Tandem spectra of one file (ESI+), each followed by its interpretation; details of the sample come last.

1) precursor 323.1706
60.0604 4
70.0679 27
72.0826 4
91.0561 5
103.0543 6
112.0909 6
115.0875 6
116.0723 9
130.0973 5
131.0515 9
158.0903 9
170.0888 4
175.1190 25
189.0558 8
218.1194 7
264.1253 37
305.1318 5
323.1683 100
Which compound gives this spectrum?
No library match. No confident formula. Low-mass fragments fit 130.0973 C5H12N3O+, 115.0875 C5H11N2O+, 103.0543 C8H7+. Observed at 250 s.

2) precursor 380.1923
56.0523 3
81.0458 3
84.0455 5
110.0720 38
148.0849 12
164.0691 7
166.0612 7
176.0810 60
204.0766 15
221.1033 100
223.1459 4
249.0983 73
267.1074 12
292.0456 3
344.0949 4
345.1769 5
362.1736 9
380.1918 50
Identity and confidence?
Best ion formula, uncertain: C17H26N5O5+. Observed at 251 s.
Peak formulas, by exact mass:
  84.0455 = C4H6NO+
  110.0720 = C5H8N3+
  166.0612 = C7H8N3O2+
  176.0810 = C9H10N3O+
  204.0766 = C10H10N3O2+
  221.1033 = C10H13N4O2+
  223.1459 = C12H19N2O2+
  249.0983 = C11H13N4O3+
  267.1074 = C11H15N4O4+
  380.1918 = C17H26N5O5+ precursor

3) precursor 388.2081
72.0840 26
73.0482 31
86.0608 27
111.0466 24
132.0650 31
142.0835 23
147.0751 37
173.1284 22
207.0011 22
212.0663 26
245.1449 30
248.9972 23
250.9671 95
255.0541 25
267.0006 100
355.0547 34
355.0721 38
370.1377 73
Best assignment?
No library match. No confident formula. Low-mass fragments fit 132.0650 C5H10NO3+, 86.0608 C4H8NO+. Observed at 251 s.

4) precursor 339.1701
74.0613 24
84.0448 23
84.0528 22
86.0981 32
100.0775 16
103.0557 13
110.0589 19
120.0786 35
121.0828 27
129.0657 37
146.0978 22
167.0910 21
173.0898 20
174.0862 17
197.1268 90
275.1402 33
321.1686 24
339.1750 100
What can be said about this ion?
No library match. No confident formula. Low-mass fragments fit 146.0978 C10H12N+, 129.0657 C5H9N2O2+, 84.0448 C4H6NO+, 74.0613 C3H8NO+. Observed at 249 s.

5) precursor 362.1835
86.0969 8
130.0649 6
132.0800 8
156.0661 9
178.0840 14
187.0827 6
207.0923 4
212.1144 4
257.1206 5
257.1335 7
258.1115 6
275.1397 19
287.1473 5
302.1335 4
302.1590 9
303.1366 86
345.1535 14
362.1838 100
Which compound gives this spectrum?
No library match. No confident formula. Low-mass fragments fit 130.0649 C9H8N+, 86.0969 C5H12N+. Observed at 246 s.

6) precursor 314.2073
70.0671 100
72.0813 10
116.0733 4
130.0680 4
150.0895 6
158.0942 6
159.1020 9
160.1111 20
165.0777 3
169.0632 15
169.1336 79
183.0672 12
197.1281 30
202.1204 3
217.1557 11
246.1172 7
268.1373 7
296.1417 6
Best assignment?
Likely formula C15H27N3O4 ([M+H]+, ion C15H28N3O4+). Observed at 247 s.

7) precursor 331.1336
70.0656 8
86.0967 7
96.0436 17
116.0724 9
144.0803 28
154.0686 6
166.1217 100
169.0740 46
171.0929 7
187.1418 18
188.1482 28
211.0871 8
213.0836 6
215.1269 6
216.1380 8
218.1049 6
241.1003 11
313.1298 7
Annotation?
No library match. No confident formula. Low-mass fragments fit 144.0803 C10H10N+, 86.0967 C5H12N+, 70.0656 C4H8N+. Observed at 254 s.

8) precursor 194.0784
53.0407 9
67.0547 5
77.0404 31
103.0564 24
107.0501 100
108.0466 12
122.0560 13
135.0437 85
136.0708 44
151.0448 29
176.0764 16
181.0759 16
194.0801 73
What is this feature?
Best ion formula, uncertain: C8H13NNaO3+. Another ion of the same compound would help confirm this. Observed at 247 s.
Peak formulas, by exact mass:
  67.0547 = C5H7+
  107.0501 = C7H7O+ loss of CH6NNaO2
  135.0437 = C8H7O2+ loss of H6NNaO
  194.0801 = C8H13NNaO3+ precursor

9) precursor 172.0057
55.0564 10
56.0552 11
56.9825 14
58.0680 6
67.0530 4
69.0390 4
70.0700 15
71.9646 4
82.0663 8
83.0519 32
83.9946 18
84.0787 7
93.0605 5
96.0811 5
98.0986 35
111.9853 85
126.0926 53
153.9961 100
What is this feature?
[M+H]+ of C6H5NO3S; a weak lead is 2-acetyl-1,3-thiazole-4-carboxylic acid, CC(=O)c1nc(C(=O)O)cs1 or something close to it. Observed at 252 s.
Peak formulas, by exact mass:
  111.9853 = C4H2NOS+ loss of C2H4O2
  153.9961 = C6H4NO2S+ loss of H2O
Chance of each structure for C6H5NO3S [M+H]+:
  2-acetyl-1,3-thiazole-4-carboxylic acid, CC(=O)c1nc(C(=O)O)cs1: 0.39
  something else: 0.61

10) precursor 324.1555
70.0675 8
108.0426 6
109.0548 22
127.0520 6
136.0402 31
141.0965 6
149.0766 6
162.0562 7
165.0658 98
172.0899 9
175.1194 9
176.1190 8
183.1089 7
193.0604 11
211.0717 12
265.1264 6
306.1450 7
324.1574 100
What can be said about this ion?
Best ion formula, uncertain: C15H22N3O5+. Observed at 251 s.
Peak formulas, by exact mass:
  136.0402 = C7H6NO2+
  162.0562 = C9H8NO2+
  165.0658 = C8H9N2O2+
  176.1190 = C10H14N3+
  193.0604 = C9H9N2O3+
  211.0717 = C9H11N2O4+
  306.1450 = C15H20N3O4+ loss of H2O
  324.1574 = C15H22N3O5+ precursor

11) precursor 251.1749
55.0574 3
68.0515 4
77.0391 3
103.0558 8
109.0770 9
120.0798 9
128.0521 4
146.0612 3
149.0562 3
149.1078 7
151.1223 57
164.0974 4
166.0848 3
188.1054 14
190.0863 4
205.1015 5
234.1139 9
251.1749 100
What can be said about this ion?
Best ion formula, uncertain: C14H23N2O2+. The call may need more than this one scan. Observed at 250 s.
Peak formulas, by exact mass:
  77.0391 = C6H5+
  109.0770 = C6H9N2+
  149.1078 = C9H13N2+
  151.1223 = C9H15N2+
  251.1749 = C14H23N2O2+ precursor

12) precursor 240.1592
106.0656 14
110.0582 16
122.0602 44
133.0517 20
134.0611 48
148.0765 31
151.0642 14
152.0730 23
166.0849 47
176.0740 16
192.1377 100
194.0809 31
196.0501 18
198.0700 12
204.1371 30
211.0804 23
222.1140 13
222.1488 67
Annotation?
Likely formula C13H21NO3 ([M+H]+, ion C13H22NO3+). Observed at 253 s.

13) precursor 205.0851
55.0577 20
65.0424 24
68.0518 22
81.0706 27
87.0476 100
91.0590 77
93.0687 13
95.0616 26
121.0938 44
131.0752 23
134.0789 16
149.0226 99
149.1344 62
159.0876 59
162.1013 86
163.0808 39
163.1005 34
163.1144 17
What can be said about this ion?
Best ion formula, uncertain: C12H13O3+. The call may need more than this one scan. Much of the strong signal is not assigned to this ion. Observed at 251 s.

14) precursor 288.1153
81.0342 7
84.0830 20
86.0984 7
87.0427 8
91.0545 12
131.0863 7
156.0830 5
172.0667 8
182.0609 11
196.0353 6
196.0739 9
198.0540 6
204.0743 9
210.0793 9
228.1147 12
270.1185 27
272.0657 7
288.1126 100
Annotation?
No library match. No confident formula. Low-mass fragments fit 131.0863 C10H11+, 91.0545 C7H7+, 81.0342 C5H5O+. Observed at 254 s.

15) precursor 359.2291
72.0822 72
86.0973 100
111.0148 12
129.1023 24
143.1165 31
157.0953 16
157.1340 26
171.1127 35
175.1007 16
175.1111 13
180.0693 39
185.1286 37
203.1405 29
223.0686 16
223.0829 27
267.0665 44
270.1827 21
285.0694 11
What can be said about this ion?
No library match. No confident formula. Low-mass fragments fit 86.0973 C5H12N+. Observed at 249 s.

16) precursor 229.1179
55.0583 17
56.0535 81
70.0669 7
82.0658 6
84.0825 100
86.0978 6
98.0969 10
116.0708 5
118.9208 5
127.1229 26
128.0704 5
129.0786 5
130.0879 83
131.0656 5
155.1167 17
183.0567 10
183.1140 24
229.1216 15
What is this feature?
The ion is C10H17N2O4+. A better scan would help confirm this. Much of the strong signal is not assigned to this ion. Observed at 250 s.

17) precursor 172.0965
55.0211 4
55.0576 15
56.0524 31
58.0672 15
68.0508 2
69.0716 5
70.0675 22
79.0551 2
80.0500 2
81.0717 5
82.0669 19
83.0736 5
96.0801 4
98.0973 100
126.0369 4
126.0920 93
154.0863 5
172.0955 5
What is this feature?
Likely formula C8H13NO3 ([M+H]+, ion C8H14NO3+). Observed at 246 s.
Peak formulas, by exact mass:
  98.0973 = C6H12N+ loss of C2H2O3
  126.0920 = C7H12NO+ loss of CH2O2
  154.0863 = C8H12NO2+ loss of H2O
  172.0955 = C8H14NO3+ precursor

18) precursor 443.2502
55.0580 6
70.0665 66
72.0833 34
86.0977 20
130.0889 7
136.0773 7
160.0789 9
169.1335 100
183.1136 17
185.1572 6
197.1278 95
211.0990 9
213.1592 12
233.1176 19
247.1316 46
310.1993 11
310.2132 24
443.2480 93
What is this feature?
Best ion formula, uncertain: C20H35N4O7+. The call may need more than this one scan. Observed at 252 s.
Peak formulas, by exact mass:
  169.1335 = C9H17N2O+
  183.1136 = C9H15N2O2+
  197.1278 = C10H17N2O2+
  211.0990 = C12H11N4+
  213.1592 = C11H21N2O2+
  233.1176 = C14H17O3+
  310.2132 = C16H28N3O3+
  443.2480 = C20H35N4O7+ precursor

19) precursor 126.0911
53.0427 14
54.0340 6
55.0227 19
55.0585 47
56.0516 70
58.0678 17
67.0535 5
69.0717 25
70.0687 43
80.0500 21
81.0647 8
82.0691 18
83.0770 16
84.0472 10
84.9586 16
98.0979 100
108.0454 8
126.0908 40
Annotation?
Likely formula C7H11NO ([M+H]+, ion C7H12NO+). Much of the strong signal is not assigned to this ion. Observed at 246 s.

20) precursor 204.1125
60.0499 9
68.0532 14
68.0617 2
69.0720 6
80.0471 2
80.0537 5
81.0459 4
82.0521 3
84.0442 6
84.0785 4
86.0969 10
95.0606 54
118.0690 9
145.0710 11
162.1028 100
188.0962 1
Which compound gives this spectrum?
Likely formula C11H13N3O ([M+H]+, ion C11H14N3O+). Observed at 250 s.
Peak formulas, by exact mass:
  81.0459 = C4H5N2+
  84.0442 = C4H6NO+
  95.0606 = C5H7N2+
  162.1028 = C9H12N3+ loss of C2H2O

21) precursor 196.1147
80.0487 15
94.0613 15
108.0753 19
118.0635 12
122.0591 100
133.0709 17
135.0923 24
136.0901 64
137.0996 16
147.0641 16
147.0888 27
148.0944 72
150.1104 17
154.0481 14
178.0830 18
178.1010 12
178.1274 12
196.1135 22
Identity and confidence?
Best ion formula, uncertain: C10H15N2O2+. The selected precursor is its M+1 isotope peak. Observed at 251 s.

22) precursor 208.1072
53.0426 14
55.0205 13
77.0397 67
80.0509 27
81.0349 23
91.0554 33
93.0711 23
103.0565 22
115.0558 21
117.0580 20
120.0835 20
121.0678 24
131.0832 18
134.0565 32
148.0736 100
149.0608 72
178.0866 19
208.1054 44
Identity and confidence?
Best ion formula, uncertain: C10H14N3O2+. The call may need more than this one scan. Observed at 248 s.

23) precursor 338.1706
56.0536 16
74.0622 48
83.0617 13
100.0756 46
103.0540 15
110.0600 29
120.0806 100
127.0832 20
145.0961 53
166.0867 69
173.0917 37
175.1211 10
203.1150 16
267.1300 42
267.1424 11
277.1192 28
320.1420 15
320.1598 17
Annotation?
[M+H]+ of C16H23N3O5; a weak lead is Ala-Thr-Phe, CC(N)C(=O)NC(C(=O)NC(Cc1ccccc1)C(=O)O)C(C)O or something close to it. Observed at 250 s.
Peak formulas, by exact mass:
  100.0756 = C5H10NO+
  103.0540 = C8H7+
  110.0600 = C6H8NO+
  120.0806 = C8H10N+
  166.0867 = C9H12NO2+
  173.0917 = C7H13N2O3+
  277.1192 = C14H17N2O4+ loss of C2H7NO
  320.1598 = C16H22N3O4+ loss of H2O
Chance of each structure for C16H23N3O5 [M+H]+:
  Ala-Thr-Phe, CC(N)C(=O)NC(C(=O)NC(Cc1ccccc1)C(=O)O)C(C)O: 0.60
  Thr-Ala-Phe, CC(NC(=O)C(N)C(C)O)C(=O)NC(Cc1ccccc1)C(=O)O: 0.05
  something else: 0.35

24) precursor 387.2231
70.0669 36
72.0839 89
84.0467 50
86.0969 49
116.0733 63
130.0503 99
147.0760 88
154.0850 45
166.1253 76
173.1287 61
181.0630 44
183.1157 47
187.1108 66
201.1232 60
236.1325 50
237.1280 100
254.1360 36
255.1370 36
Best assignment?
Likely formula C17H30N4O6 ([M+H]+, ion C17H31N4O6+). Class: Polypeptides. A better scan would help confirm this. Observed at 250 s.
Peak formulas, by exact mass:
  86.0969 = C5H12N+
  130.0503 = C5H8NO3+
  147.0760 = C5H11N2O3+
  154.0850 = C6H10N4O+•
  173.1287 = C8H17N2O2+
  181.0630 = C11H7N3+•
  201.1232 = C9H17N2O3+
  236.1325 = C16H16N2+•
  237.1280 = C15H15N3+•
  254.1360 = C8H20N3O6+
  255.1370 = C15H17N3O+•
Chance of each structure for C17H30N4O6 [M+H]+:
  CC(C)CC(NC(=O)C(N)CO)C(=O)NC(C)C(=O)N1CCCC1C(=O)O (in silico): 0.06
  CCC(C)C(NC(=O)C(N)CO)C(=O)NC(C)C(=O)N1CCCC1C(=O)O (in silico): 0.05
  something else: 0.89

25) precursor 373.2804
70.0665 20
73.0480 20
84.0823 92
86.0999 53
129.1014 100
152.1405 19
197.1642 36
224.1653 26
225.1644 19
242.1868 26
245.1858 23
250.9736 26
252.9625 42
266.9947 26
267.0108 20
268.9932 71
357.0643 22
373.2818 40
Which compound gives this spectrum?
The ion is C18H37N4O4+. A better scan would help confirm this. Much of the strong signal is not assigned to this ion. Observed at 249 s.

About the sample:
Source given for the study: vinegar
Acquired on: Agilent 5977B,  TripleTOF5600
Material: commercial vinegar
Data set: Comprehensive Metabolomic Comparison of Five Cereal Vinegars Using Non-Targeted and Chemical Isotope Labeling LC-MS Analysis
